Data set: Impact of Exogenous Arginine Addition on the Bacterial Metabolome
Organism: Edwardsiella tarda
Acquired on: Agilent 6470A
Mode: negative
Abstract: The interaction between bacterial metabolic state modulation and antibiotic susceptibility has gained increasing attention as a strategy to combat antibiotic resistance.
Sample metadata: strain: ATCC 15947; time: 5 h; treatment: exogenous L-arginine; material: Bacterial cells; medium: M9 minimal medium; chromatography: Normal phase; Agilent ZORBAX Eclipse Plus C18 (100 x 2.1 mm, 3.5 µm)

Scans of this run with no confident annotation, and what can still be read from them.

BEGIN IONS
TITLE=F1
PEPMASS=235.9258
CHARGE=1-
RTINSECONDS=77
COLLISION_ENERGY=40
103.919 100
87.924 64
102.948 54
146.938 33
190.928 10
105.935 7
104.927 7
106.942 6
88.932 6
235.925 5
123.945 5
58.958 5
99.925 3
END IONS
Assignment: Reads as inorganic or metal-containing ion.

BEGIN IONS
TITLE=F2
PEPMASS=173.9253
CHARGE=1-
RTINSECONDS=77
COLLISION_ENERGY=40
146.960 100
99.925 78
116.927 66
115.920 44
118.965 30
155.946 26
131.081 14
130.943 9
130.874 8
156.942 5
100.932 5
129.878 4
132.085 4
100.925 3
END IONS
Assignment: Reads as inorganic or metal-containing ion.

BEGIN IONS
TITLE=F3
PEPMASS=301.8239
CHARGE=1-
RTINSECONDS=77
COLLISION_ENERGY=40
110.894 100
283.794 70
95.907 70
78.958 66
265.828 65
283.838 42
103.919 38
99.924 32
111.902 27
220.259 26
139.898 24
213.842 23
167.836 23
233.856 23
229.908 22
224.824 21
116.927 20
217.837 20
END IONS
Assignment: Reads as inorganic or metal-containing ion.

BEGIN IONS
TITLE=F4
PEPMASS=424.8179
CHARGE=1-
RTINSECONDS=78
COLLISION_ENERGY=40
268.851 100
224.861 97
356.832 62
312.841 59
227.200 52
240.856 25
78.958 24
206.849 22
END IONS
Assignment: Reads as inorganic or metal-containing ion.

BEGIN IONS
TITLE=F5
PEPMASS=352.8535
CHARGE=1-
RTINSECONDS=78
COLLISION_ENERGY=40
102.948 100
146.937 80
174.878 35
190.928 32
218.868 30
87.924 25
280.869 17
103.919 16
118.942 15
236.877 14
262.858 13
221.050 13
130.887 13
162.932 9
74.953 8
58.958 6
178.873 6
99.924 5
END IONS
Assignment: Reads as inorganic or metal-containing ion.

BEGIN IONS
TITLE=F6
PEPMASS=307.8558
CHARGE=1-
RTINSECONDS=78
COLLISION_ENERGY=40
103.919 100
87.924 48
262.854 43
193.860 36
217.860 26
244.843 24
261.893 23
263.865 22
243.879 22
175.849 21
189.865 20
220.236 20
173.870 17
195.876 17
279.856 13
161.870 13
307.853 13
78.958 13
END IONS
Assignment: Reads as inorganic or metal-containing ion.

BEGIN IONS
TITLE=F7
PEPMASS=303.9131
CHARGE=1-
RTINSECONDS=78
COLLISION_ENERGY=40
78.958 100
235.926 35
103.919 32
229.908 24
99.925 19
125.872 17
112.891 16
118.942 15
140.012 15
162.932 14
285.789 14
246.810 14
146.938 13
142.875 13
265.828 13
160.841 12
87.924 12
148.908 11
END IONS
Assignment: Reads as inorganic or metal-containing ion.

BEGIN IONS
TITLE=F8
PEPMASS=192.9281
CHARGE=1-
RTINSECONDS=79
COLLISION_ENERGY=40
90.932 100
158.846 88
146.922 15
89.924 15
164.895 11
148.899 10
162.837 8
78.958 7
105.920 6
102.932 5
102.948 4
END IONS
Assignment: Reads as inorganic or metal-containing ion.
